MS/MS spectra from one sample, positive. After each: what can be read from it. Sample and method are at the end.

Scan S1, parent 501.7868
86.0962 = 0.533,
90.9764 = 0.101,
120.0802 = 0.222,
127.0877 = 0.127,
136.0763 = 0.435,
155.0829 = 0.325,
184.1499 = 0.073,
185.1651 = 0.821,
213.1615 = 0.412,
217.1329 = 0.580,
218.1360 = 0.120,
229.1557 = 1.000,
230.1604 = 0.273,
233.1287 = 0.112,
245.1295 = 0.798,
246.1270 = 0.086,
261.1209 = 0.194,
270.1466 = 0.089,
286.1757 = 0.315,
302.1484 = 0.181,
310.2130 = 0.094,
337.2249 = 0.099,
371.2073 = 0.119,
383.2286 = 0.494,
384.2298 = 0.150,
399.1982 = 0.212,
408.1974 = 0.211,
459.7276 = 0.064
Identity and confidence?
By mass alone: 136.0763 C8H10NO+, 120.0802 C8H10N+, 86.0962 C5H12N+. Commonly read as 136.0763 (tyrosine immonium), 120.0802 (phenylalanine immonium), 86.0962 (leucine or isoleucine immonium), though other structures fit. Elutes at 199 s.

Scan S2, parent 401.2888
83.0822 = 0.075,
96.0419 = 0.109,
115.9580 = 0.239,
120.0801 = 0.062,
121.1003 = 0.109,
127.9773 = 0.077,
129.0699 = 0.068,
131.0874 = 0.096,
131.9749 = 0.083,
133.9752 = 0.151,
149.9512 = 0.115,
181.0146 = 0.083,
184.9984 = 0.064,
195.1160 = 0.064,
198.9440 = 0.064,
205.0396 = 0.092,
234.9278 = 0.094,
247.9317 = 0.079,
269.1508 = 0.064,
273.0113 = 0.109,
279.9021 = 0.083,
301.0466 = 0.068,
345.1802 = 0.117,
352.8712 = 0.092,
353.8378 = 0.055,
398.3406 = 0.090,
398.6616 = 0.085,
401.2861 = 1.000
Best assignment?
By mass alone: 129.0699 C10H9+, 121.1003 C9H13+, 120.0801 C8H10N+. Commonly read as 120.0801 (phenylalanine immonium), though other structures fit. Elutes at 240 s.

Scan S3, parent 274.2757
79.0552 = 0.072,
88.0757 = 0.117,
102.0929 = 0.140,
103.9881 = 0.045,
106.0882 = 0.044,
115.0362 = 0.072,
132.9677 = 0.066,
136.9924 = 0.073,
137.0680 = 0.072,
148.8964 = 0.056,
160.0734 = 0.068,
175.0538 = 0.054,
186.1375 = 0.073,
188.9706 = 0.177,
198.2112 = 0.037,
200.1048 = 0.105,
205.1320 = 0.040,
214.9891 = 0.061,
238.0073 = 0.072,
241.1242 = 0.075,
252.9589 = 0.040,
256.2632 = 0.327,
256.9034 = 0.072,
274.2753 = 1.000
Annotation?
The ion is C16H36NO2+. A better scan would help confirm this. Elutes at 261 s.

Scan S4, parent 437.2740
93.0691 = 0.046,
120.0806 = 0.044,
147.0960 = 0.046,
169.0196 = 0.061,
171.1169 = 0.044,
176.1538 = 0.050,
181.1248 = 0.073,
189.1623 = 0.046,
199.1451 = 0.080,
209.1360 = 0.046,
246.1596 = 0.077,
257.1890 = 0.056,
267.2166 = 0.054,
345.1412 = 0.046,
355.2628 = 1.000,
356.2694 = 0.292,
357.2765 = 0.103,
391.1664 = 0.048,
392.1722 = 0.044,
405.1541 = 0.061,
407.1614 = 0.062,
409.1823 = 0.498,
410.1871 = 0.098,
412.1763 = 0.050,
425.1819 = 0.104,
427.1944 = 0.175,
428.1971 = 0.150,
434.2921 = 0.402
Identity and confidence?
Tentative composition C25H41O4S+. A better scan would help confirm this. Elutes at 293 s.

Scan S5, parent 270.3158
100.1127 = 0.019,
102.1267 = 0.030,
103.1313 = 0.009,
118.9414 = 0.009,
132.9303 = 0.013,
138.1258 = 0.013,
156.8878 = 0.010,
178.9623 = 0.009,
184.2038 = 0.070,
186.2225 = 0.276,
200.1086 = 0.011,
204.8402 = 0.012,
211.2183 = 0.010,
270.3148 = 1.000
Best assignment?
The ion is C18H40N+. A better scan would help confirm this. Estimated probability 0.96. Elutes at 322 s.
Peak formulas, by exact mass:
  270.3148 C18H40N+ precursor
  186.2225 C12H28N+ (loss of C6H12)
  100.1127 C6H14N+ (loss of C12H26)

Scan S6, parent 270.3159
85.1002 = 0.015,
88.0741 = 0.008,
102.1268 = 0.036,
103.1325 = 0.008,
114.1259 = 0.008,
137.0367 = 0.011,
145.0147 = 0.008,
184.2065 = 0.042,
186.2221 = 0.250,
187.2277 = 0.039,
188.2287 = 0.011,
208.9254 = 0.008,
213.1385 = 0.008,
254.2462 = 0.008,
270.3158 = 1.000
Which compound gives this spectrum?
The ion is C18H40N+. A better scan would help confirm this. Estimated probability 0.98. Elutes at 323 s.
Peak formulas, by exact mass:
  270.3158 C18H40N+ precursor
  186.2221 C12H28N+ (loss of C6H12)
  184.2065 C12H26N+ (loss of C6H14)
  102.1268 C6H16N+ (loss of C12H24)
  85.1002 C6H13+ (loss of C12H27N)

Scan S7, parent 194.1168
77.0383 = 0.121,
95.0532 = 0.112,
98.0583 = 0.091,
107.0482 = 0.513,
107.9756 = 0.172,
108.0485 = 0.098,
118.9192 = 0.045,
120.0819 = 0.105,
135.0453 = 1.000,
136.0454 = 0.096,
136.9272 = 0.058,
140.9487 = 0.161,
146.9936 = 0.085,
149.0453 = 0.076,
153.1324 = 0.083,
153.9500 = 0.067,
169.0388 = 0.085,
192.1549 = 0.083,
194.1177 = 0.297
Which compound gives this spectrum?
The ion is C11H16NO2+. A better scan would help confirm this. Elutes at 334 s.

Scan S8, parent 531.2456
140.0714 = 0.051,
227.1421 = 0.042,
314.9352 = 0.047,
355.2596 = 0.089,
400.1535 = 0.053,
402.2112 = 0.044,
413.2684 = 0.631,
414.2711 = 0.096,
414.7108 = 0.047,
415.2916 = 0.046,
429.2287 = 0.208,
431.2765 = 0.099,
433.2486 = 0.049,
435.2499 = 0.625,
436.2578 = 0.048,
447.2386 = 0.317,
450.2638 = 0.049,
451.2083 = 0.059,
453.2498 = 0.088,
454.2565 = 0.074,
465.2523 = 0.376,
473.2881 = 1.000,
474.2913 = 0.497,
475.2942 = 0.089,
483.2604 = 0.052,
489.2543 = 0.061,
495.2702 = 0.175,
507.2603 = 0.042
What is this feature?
Losses from the precursor: HCl to 495.2702. By mass alone: 140.0714 C7H10NO2+. Elutes at 343 s.

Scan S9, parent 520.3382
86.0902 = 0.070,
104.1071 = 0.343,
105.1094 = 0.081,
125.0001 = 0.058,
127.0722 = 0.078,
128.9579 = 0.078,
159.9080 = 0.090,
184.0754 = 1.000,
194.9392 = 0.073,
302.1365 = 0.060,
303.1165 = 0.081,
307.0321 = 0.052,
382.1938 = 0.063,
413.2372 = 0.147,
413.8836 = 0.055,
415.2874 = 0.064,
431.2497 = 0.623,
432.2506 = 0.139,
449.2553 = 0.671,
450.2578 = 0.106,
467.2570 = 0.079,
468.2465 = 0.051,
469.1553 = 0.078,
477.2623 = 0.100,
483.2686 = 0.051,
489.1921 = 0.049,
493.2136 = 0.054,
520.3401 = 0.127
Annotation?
Likely formula C26H50NO7P ([M+H]+, ion C26H51NO7P+). Estimated probability 0.89. Elutes at 360 s.
Peak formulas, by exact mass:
  520.3401 C26H51NO7P+ precursor
  302.1365 C10H25NO7P+
  184.0754 C12H10NO+
  125.0001 C2H6O4P+
  104.1071 C5H14NO+

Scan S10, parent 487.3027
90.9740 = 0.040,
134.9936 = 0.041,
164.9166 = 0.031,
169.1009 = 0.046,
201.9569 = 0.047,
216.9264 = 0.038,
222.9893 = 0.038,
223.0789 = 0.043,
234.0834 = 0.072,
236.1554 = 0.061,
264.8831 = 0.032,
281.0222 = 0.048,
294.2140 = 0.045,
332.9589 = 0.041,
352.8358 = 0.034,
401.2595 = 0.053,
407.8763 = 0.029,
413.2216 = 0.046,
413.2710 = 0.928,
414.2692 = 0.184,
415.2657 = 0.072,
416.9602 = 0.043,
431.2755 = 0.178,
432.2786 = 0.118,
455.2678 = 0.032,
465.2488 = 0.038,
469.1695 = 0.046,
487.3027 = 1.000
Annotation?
Tentative composition C27H44NaO6+. Estimated probability 0.61. Elutes at 367 s.
Peak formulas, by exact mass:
  487.3027 C27H44NaO6+ precursor
  431.2755 C24H40NaO5+ (loss of C3H4O)
  413.2710 C26H37O4+ (loss of CH7NaO2)
  169.1009 C13H13+

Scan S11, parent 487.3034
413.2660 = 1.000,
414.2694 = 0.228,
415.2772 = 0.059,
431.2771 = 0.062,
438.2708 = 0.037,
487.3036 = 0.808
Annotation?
Tentative composition C27H44NaO6+. A better scan would help confirm this. Estimated probability 0.80. Elutes at 368 s.
Peak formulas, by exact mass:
  487.3036 C27H44NaO6+ precursor
  413.2660 C24H38NaO4+ (loss of C3H6O2)

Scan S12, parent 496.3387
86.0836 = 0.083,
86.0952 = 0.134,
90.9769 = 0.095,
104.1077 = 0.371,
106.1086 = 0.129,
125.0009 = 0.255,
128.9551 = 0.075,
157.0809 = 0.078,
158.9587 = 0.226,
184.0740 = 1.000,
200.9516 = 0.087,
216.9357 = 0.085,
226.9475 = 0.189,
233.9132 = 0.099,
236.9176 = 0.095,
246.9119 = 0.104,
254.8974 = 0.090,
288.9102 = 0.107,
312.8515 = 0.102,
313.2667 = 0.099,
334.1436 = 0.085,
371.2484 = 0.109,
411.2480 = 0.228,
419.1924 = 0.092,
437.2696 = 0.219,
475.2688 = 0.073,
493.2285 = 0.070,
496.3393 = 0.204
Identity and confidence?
The ion is C24H51NO7P+. Elutes at 372 s.

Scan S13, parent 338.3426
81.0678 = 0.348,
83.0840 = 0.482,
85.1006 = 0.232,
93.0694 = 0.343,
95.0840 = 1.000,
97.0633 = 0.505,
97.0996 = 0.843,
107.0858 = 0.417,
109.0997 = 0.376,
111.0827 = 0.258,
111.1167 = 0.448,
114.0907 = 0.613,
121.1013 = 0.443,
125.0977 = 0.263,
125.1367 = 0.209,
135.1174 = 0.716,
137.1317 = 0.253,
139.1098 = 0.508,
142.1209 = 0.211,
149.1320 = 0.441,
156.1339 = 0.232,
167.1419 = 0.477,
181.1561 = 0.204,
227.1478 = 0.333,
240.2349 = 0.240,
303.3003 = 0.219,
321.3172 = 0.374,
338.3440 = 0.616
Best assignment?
The ion is C22H44NO+. A better scan would help confirm this. Much of the strong signal is not assigned to this ion. Elutes at 383 s.

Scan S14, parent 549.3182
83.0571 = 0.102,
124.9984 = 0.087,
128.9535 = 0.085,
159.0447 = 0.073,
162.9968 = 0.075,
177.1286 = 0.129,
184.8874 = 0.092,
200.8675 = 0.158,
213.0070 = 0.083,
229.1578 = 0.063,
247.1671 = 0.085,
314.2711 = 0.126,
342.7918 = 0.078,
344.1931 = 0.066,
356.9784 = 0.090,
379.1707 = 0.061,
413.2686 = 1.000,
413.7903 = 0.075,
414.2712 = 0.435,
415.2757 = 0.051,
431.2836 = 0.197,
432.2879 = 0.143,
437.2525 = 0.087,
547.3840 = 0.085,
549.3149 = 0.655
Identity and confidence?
Tentative composition C32H46NaO6+. A better scan would help confirm this. Elutes at 390 s.

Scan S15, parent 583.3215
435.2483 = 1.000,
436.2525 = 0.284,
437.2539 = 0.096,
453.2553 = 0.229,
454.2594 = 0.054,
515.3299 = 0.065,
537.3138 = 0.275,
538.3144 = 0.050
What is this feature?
Ranked ion formulas (unconfirmed): C29H47N2O10+ (80% of fragment height). Losses from the precursor: CH2O2 to 537.3138. Elutes at 391 s.

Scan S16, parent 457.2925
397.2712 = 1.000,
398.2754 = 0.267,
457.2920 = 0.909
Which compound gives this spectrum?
Tentative composition C26H42NaO5+. Estimated probability 0.77. Elutes at 392 s.
Chance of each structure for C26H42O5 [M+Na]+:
  CC(=O)OC1CCC2(C)C3CCC4(C)C(CCC4(O)C(C)OC(C)=O)C3CCC2(C)C1, p=0.16
  CC(=O)OC1CC2CC(O)CCC2(C)C2CCC3(C)C(C(C)CCC(=O)O)CCC3C12, p=0.06
  CC(=O)OC1CC2C3(C)CCC(OC(C)=O)C(C)(C)C3CCC2(C)C2(C)CCC(O)C12, p=0.04
  CC(=O)OC1CC2C(CCC3CC(O)CCC32C)C2CCC(C(C)CCC(=O)O)C12C, p=0.03
  not listed, p=0.71
Peak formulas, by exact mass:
  457.2920 C26H42NaO5+ precursor
  397.2712 C24H38NaO3+ (loss of C2H4O2)

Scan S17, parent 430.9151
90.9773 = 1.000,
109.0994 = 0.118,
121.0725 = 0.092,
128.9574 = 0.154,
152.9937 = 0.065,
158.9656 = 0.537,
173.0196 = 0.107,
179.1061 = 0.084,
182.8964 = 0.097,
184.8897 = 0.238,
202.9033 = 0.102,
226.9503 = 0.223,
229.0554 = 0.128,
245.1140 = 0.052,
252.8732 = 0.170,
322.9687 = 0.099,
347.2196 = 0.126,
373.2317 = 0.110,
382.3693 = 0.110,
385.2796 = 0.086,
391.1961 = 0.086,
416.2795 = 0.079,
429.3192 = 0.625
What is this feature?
Reads as inorganic or metal-containing ion. Estimated probability 0.80. Elutes at 399 s.

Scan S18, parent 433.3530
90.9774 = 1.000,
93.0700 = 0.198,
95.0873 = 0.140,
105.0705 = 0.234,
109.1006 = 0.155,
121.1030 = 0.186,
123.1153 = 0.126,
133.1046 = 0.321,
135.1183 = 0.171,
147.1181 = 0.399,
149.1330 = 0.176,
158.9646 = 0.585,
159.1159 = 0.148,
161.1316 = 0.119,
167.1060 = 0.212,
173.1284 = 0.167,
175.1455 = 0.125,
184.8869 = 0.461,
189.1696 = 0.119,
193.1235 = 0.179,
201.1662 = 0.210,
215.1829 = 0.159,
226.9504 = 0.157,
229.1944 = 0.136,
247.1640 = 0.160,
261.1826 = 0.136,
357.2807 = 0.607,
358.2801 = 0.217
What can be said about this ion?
By mass alone: 161.1316 C12H17+, 159.1159 C12H15+, 149.1330 C11H17+, 109.1006 C8H13+, 105.0705 C8H9+, 93.0700 C7H9+. Elutes at 401 s.

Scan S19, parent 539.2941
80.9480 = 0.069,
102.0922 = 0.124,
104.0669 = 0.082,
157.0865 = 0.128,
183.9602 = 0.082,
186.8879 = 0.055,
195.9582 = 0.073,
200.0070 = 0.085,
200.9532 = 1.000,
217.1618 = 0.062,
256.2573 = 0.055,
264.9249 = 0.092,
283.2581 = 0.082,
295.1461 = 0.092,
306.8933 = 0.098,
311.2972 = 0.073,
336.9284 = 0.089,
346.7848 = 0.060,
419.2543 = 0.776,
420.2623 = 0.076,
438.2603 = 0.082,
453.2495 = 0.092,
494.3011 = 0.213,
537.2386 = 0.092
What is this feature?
By mass alone: 157.0865 C8H13O3+, 102.0922 C5H12NO+. Elutes at 403 s.

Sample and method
Source: Catabacter hongkongensis
Mass spectrometer: maXis
Time: 72 h anaerobic incubation
Material: bacterial culture
Strain: Catabacter hongkongensis AB8_9
Medium: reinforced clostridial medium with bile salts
Extract: methanol
Method: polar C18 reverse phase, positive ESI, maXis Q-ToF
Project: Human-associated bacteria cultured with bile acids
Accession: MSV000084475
